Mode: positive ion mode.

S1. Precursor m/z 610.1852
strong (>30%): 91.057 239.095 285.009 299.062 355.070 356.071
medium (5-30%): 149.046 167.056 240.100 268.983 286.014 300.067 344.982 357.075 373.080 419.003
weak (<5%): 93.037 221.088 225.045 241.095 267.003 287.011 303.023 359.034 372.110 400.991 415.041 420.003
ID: Likely siloxane background ion. Estimated probability 0.95. Retention 1.6 min.

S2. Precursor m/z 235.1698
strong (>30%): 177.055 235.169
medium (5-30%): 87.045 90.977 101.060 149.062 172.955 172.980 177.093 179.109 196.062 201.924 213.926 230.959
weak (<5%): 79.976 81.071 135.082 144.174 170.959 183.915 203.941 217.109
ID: Best ion formula, uncertain: C15H23O2+. This spectrum alone may not be enough to confirm it. Much of the strong signal is not assigned to this ion. Retention 1.7 min.

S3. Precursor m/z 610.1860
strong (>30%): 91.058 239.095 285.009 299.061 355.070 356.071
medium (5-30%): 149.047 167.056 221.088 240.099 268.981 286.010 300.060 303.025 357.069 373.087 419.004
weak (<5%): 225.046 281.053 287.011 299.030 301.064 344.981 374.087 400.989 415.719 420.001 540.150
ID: Likely siloxane background ion. Estimated probability 0.95. Retention 2.5 min.

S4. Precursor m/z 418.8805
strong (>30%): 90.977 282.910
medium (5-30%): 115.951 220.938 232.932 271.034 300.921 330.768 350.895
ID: Likely inorganic or metal-containing ion. Estimated probability 0.80. Retention 3.1 min.

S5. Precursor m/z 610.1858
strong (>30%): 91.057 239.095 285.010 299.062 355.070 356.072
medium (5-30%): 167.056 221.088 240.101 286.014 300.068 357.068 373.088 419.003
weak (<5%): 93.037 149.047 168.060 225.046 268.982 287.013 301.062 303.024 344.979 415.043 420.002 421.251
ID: Likely siloxane background ion. Estimated probability 0.95. Retention 3.2 min.

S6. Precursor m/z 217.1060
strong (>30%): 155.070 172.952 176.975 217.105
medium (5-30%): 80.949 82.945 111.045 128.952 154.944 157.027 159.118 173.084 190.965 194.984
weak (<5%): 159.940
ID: Best ion formula, uncertain: C9H14N4NaO+. This spectrum alone may not be enough to confirm it. Much of the strong signal is not assigned to this ion. Retention 3.3 min.

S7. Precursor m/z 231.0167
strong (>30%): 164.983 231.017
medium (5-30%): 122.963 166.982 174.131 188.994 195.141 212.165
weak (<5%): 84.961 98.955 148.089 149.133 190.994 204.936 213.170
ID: Likely inorganic or metal-containing ion. Estimated probability 0.80. Retention 3.4 min.

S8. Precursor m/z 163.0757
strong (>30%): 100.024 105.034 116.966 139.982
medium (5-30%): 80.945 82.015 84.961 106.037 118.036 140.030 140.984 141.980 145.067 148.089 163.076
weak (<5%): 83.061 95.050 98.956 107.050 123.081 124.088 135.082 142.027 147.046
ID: Composition C10H11O2+; not identified further. Possibly formed in the source. Much of the strong signal is not assigned to this ion. Retention 3.8 min.

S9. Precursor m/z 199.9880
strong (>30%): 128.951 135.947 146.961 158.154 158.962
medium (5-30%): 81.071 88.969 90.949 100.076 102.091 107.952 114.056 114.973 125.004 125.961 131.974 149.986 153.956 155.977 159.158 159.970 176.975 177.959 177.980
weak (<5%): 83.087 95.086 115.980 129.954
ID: Likely inorganic or metal-containing ion. Estimated probability 0.80. Retention 4.0 min.

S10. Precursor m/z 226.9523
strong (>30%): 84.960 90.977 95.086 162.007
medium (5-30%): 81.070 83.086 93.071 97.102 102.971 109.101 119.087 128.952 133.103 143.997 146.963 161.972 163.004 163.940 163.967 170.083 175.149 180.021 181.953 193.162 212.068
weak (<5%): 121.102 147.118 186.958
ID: Probably not a sample metabolite as such: salt cluster ion, C3HO4F3Na3+. This scan alone may not settle the call. Estimated probability 0.92. Retention 4.0 min.

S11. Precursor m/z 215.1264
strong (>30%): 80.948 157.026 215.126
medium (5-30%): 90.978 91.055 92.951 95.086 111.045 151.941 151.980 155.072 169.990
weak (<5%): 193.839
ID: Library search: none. No confident formula. Retention 4.4 min.

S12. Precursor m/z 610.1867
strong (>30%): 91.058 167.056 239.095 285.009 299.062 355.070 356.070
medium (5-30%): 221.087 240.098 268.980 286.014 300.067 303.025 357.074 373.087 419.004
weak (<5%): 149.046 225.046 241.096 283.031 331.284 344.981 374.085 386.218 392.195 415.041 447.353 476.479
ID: Likely siloxane background ion. Estimated probability 0.95. Retention 4.5 min.

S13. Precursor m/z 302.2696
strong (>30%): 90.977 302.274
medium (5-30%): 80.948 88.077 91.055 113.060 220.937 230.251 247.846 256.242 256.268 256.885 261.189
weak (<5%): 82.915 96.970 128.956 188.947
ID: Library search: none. No confident formula. By mass alone: 91.055 C7H7+, 88.077 C4H10NO+. Possible markers: 91.055 (benzyl or tropylium). Retention 4.6 min.

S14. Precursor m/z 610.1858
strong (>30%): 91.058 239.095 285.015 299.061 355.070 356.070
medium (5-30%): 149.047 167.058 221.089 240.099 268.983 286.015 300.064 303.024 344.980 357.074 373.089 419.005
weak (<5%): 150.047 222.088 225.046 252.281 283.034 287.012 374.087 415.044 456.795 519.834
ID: Likely siloxane background ion. Estimated probability 0.95. Retention 4.8 min.

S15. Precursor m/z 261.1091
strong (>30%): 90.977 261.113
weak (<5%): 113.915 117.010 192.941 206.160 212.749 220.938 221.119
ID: Likely inorganic or metal-containing ion. Estimated probability 0.80. Retention 4.8 min.

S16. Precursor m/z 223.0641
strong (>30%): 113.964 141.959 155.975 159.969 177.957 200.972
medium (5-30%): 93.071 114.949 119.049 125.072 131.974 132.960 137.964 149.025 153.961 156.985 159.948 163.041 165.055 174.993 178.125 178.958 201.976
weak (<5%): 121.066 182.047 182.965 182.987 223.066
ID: Likely inorganic or metal-containing ion. This scan alone may not settle the call. Estimated probability 0.78. Retention 5.0 min.

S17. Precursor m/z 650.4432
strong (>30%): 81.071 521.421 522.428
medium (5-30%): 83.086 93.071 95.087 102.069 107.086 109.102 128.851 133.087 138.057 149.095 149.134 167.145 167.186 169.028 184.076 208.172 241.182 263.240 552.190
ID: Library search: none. No confident formula. By mass alone: 95.087 C7H11+, 93.071 C7H9+, 81.071 C6H9+. Retention 5.1 min.

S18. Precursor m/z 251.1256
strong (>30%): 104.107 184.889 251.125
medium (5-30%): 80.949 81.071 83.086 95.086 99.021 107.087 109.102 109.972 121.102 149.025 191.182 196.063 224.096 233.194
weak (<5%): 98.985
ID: Composition C12H20NaO4+; not identified further. This ion alone may not settle the call. Much of the strong signal is not assigned to this ion. Retention 5.1 min.

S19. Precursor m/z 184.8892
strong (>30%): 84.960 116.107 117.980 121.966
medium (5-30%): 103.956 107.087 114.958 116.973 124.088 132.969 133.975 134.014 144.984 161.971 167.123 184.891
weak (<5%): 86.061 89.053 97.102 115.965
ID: Likely inorganic or metal-containing ion. Estimated probability 0.80. Retention 5.2 min.

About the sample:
Sample origin: Zea mays with Bacillus subtilis
MS platform: Q-Exactive
Study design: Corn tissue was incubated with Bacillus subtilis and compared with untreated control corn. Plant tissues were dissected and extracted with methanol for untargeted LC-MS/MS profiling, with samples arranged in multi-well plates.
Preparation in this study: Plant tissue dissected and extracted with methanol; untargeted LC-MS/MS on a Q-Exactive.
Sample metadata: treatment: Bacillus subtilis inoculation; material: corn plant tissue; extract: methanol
Dataset: Corn-Bacillus Interaction V
